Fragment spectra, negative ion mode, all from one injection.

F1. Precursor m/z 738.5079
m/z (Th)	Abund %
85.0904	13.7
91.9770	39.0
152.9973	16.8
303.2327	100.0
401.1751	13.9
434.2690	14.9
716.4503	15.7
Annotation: Tentative composition C41H73NO8P-. Class: Glycerophospholipids. Confidence 0.72. tR 421 s. CE 27.5.
Ranked candidates for C41H74NO8P [M-H]-: 17% CCCCCC=CCC=CCC=CCC=CCCCC(=O)OCC(O)COP(=O)(O)OCCNC(=O)CCCCCCCCCCCCCCC; 5% CCC=CCC=CCC=CCC=CCCCCCCC(=O)OCC(O)COP(=O)(O)OCCNC(=O)CCCCCCCCCCCCCCC; 78% not listed

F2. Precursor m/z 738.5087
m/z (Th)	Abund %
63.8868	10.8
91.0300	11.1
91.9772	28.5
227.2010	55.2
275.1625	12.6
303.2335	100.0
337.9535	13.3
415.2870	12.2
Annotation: Likely formula C41H74NO8P ([M-H]-, ion C41H73NO8P-). Class: Glycerophospholipids. Confidence 0.96. tR 442 s. CE 27.5.
Ranked candidates for C41H74NO8P [M-H]-: 26% CCC=CCC=CCC=CCC=CCCCCCCC(=O)OC(COC(=O)CCCCCCCCCCCCC)COP(=O)(O)OCCN(C)C; 20% CCC=CCC=CCC=CCC=CCCCCCCC(=O)OCC(COP(=O)(O)OCCN(C)C)OC(=O)CCCCCCCCCCCCC; 54% not listed

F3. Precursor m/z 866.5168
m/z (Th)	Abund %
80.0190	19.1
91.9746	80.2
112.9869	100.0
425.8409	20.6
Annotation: Tentative composition C44H78NNaO12P-. Another ion of the same compound would help confirm this. Confidence 0.53. tR 438 s. CE 27.5.

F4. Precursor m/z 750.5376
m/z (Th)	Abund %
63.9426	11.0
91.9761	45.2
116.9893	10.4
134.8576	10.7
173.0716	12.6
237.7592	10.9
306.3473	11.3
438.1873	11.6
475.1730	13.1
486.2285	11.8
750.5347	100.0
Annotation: Tentative composition C39H76NO12-. Another ion of the same compound would help confirm this. tR 384 s. CE 27.5.

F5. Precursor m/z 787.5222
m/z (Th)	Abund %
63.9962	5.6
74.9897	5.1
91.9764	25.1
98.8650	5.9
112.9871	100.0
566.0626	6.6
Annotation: Tentative composition C39H77N2NaO10P-. Another ion of the same compound would help confirm this. Confidence 0.90. tR 421 s. CE 27.5.

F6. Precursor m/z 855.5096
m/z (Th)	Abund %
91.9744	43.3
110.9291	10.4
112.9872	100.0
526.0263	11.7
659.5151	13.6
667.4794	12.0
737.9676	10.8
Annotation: Probably PI 36:5, C45H77O13P, as [M-H]-. A better scan would help confirm this. Confidence 0.75. tR 415 s. CE 27.5.

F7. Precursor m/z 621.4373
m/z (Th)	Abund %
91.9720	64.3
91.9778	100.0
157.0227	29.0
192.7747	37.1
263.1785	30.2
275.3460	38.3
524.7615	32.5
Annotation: Tentative composition C36H61O8-. A better scan would help confirm this. Some main peaks are unassigned, so the spectrum may be mixed. tR 419 s. CE 27.5.

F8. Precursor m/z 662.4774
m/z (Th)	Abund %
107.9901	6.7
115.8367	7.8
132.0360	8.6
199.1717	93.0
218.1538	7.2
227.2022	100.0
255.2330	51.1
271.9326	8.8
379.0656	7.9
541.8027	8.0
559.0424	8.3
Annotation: [M-H]- of C35H70NO8P; a weak lead is CCCCCCCCCCCCCCC(=O)OCC(COP(=O)(O)OCCCN)OC(=O)CCCCCCCCCCCCC or something close to it. Class: Glycerophospholipids. Confidence 0.51. tR 423 s. CE 27.5.

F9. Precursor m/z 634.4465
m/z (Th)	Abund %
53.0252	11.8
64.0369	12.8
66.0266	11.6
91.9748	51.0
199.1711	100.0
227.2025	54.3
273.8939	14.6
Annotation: Likely formula C33H66NO8P ([M-H]-, ion C33H65NO8P-). Class: Glycerophospholipids. Confidence 0.95. tR 350 s. CE 27.5.
Ranked candidates for C33H66NO8P [M-H]-: 4% CCCCCCCCCCCCCC(=O)OCC(COP(=O)(O)OCCN(C)C)OC(=O)CCCCCCCCCCC (in silico); 4% CCCCCCCCCCCCCC(=O)OC(COC(=O)CCCCCCCCCCC)COP(=O)(O)OCCN(C)C (in silico); 92% not listed

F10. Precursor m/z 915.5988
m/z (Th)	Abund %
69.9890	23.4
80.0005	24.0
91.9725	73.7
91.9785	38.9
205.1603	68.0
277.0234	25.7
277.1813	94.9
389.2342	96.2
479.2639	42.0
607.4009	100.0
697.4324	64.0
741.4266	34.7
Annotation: [M-H]- of C56H84O10; a weak lead is CC(C)(C)c1cc(CCC(=O)OCC(CO)(COC(=O)CCc2cc(C(C)(C)C)c(O)c(C(C)(C)C)c2)COC(=O)CCc2cc(C(C)(C)C)c(O)c(C(C)(C)C)c2)cc(C(C)(C)C)c1O or something close to it. Class: Benzene and substituted derivatives. Confidence 0.52. tR 429 s. CE 27.5.
Ranked candidates for C56H84O10 [M-H]-: 35% CC(C)(C)c1cc(CCC(=O)OCC(CO)(COC(=O)CCc2cc(C(C)(C)C)c(O)c(C(C)(C)C)c2)COC(=O)CCc2cc(C(C)(C)C)c(O)c(C(C)(C)C)c2)cc(C(C)(C)C)c1O; 65% not listed

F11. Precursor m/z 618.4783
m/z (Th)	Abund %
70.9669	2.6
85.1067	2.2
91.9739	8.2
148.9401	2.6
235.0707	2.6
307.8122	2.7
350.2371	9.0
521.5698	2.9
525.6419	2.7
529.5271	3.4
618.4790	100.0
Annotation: Tentative composition C34H68NO6S-. A better scan would help confirm this. tR 406 s. CE 27.5.

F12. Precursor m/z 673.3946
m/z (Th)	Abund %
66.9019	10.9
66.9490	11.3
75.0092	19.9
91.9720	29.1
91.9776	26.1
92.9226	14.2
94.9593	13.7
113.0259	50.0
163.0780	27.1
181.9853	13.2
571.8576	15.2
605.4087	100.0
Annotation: Likely formula C35H58O8 ([M-H+HCOONa]-, ion C36H58NaO10-). Another ion of the same compound would help confirm this. Confidence 0.72. tR 343 s. CE 27.5.

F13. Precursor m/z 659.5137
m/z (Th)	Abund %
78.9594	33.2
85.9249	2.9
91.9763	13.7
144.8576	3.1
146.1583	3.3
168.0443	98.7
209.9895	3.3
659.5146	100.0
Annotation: Likely formula C36H73N2O6P ([M-H]-, ion C36H72N2O6P-). Class: Sphingolipids. Confidence 0.98. tR 415 s. CE 27.5.

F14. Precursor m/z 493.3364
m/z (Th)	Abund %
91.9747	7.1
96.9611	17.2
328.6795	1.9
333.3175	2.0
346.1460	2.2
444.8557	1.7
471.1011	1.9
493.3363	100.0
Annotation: Likely beta-Sitosteryl sulfate, CCC(CCC(C)C1CCC2C3CC=C4CC(OS(=O)(=O)O)CCC4(C)C3CCC12C)C(C)C or a close isomer (C29H50O4S, [M-H]-). Class: Steroids and steroid derivatives. Confidence 0.72. tR 344 s. CE 27.5.
Ranked candidates for C29H50O4S [M-H]-: 32% beta-Sitosteryl sulfate, CCC(CCC(C)C1CCC2C3CC=C4CC(OS(=O)(=O)O)CCC4(C)C3CCC12C)C(C)C; 10% CCC(CCC(C)C1CCC2C3=CCC4CC(OS(=O)(=O)O)CCC4(C)C3CCC21C)C(C)C; 5% CC(C)CCCC(C)C1CCC2(C)C3CC=C4CC(OS(=O)(=O)O)CCC4(C)C3(C)CCC12C; 5% CCC(CCC(C)C1CCC2C3C=CC4CC(OS(=O)(=O)O)CCC4(C)C3CCC12C)C(C)C; 48% not listed

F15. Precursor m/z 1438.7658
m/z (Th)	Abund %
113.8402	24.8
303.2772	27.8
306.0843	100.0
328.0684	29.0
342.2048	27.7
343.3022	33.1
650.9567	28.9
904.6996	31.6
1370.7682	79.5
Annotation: [M-H+HCOONa]- of C65H117N3O27; a weak lead is CCCCCCCCCCCCCC=CC(O)C(COC1OC(CO)C(OC2OC(CO)C(OC3OC(CO)C(O)C(O)C3NC(C)=O)C(OC3(C(=O)O)CC(O)C(NC(=O)CO)C(C(O)C(O)CO)O3)C2O)C(O)C1O)NC(=O)CCCCCCCCCCCCCCC or something close to it. Class: Sphingolipids. Another ion of the same compound would help confirm this. Confidence 0.52. tR 432 s. CE 27.5.

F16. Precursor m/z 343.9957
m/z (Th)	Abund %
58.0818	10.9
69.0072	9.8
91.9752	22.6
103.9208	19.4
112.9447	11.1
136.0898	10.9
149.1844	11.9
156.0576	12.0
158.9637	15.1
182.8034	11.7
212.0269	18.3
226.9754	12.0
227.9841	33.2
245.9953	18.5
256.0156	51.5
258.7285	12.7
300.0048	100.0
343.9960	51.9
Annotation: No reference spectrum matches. Candidate ion formulas, none certain: C7H11N3O9PS-, score 0.15. tR 338 s. CE 27.5.

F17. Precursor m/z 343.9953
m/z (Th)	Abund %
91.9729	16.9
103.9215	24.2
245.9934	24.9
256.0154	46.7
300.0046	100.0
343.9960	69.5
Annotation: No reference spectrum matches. Candidate ion formulas, none certain: C7H11N3O9PS-, score 0.39. Neutral losses: CO2 to 300.0046. tR 381 s. CE 27.5.

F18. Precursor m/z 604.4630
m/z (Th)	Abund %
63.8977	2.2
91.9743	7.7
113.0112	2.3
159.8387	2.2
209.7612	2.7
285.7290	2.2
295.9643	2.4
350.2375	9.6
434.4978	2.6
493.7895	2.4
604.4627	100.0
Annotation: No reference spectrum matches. Candidate ion formulas, none certain: C36H62NO6-, score 0.09. tR 380 s. CE 27.5.

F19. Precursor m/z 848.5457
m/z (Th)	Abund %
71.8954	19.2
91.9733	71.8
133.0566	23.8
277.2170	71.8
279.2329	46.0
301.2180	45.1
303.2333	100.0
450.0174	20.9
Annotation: Tentative composition C47H79NO10P-. Confidence 0.66. tR 415 s. CE 27.5.

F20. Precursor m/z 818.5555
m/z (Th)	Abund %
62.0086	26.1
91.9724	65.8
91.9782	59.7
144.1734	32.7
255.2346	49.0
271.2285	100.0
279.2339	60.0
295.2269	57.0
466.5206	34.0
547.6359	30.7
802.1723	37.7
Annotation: Tentative composition C43H81NO11P-. A better scan would help confirm this. tR 445 s. CE 27.5.

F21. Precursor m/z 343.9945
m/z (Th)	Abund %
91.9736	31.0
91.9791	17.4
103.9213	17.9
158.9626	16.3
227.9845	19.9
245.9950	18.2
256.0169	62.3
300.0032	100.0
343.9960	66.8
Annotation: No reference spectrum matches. No formula scored well. tR 423 s. CE 27.5.

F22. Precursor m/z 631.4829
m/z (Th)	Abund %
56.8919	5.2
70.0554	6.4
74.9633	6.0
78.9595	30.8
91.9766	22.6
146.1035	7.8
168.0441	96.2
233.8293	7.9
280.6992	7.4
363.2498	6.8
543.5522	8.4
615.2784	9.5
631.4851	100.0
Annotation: Probably SM 29:1;O2, C34H69N2O6P, as [M-H]-. Confidence 0.90. tR 346 s. CE 27.5.

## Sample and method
Acquired on: Thermo Q Exactive Orbitrap
Run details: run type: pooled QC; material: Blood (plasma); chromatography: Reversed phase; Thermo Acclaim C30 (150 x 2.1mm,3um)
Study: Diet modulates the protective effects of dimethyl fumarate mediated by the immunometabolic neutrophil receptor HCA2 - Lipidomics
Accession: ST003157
